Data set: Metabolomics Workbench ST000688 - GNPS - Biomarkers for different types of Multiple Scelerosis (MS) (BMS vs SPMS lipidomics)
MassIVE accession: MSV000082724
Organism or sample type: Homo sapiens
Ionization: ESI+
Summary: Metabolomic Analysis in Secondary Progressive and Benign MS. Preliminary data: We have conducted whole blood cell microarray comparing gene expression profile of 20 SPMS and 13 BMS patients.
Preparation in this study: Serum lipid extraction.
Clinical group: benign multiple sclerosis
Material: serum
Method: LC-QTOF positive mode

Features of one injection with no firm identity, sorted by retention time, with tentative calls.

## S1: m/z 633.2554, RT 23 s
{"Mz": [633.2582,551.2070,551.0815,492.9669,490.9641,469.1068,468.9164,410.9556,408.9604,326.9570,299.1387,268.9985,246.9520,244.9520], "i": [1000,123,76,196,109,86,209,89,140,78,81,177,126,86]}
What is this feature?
Ion formula probably C33H37N4O9+. This ion alone may not settle the call.

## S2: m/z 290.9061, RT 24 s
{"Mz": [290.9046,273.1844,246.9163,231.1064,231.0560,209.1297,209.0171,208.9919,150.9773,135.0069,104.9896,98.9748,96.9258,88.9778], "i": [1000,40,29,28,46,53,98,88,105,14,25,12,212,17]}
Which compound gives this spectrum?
Likely inorganic or metal-containing ion. A better scan would help confirm this.

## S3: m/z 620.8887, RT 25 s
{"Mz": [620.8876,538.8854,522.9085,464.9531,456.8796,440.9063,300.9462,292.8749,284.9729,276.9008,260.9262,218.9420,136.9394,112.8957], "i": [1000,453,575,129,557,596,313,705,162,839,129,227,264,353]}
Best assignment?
Likely inorganic or metal-containing ion.

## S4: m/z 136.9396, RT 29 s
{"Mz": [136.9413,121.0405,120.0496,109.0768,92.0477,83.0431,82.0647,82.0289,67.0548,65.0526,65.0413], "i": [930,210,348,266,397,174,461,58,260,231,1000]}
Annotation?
Not annotated.

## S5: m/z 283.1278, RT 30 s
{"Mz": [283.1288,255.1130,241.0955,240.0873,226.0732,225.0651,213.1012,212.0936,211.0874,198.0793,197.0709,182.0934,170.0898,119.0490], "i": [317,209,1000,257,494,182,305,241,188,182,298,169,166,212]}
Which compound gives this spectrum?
Ion formula probably C11H20N2NaO5+. The call may need more than this one scan.

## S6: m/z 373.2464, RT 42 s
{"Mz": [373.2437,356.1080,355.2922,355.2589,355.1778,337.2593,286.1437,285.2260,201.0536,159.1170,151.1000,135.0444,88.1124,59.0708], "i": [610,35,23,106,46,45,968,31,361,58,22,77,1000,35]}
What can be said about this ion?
Small ions: 159.1170 C12H15+, 88.1124 C5H14N+. Ranked ion formulas (unconfirmed): C22H33N2O3+ (score 0.11, explains 65%).

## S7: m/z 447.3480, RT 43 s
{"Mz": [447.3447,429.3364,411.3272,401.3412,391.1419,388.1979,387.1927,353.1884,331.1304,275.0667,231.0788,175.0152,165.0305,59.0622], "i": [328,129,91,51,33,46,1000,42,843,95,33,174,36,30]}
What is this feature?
Ion formula probably C28H47O4+. The call may need more than this one scan. Some main peaks are unassigned, so the spectrum may be mixed.

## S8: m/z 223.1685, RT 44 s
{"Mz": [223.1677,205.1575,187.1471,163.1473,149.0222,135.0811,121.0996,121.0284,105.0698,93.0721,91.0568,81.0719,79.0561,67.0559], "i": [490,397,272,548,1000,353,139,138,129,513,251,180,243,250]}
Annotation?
Ion formula probably C14H23O2+. The call may need more than this one scan. Some main peaks are unassigned, so the spectrum may be mixed.

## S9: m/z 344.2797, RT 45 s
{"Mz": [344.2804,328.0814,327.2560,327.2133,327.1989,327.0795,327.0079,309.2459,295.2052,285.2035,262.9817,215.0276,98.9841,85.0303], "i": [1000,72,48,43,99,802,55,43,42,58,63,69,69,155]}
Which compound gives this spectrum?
Ion formula probably C19H38NO4+.

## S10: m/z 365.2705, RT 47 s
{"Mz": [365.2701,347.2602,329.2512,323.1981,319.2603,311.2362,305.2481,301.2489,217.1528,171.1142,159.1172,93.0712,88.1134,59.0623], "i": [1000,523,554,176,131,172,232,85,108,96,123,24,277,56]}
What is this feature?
Mass differences fit H2O to 347.2602, 2 H2O to 329.2512, C2H4O2 to 305.2481. Small ions: 159.1172 C12H15+.

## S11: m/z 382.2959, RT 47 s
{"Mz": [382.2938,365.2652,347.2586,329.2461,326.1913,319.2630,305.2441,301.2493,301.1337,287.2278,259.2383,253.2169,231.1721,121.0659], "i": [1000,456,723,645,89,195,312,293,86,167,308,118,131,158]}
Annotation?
Ion formula probably C22H40NO4+. A better scan would help confirm this.

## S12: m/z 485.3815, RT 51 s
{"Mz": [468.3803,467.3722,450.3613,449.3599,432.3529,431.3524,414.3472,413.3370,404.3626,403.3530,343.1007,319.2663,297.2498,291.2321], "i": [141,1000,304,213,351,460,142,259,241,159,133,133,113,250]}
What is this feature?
Mass differences fit H2O to 467.3722, 2 H2O to 449.3599, 3 H2O to 431.3524.

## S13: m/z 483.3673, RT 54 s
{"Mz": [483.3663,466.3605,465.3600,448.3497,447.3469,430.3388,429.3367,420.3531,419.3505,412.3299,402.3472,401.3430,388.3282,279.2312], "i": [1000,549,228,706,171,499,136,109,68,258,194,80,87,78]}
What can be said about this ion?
Mass differences fit 2 H2O to 447.3469, 3 H2O to 429.3367.

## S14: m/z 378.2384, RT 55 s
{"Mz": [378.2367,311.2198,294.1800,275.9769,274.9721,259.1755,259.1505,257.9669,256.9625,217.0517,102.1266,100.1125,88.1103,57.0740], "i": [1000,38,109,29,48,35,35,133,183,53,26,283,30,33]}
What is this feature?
Small ions: 102.1266 C6H16N+, 100.1125 C6H14N+.

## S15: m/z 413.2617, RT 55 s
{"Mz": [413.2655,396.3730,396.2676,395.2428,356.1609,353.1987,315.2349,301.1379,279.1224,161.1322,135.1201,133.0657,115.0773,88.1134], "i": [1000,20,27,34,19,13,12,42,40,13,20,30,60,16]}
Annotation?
Small ions: 161.1322 C12H17+.
